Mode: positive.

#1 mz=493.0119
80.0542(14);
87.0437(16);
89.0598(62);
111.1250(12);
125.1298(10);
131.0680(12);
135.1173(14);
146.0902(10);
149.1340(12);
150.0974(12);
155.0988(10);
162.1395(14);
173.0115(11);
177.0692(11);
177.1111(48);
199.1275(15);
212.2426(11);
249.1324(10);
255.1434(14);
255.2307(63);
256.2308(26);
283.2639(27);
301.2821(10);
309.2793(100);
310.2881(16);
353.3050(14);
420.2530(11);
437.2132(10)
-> Small ions: 89.0598 C4H9O2+, 87.0437 C4H7O2+. Often a marker: 89.0598 (polyethylene glycol unit); isomers are possible. No confident formula. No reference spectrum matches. tR 7.5 min.

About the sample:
Sample origin: Homo sapiens
Instrument: maXis impact HD
Method: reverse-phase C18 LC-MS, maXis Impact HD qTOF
Extract: 90% ethanol-water
Material: stool (fecal swab)
Title: American Gut Phase 1 - Metabolomics
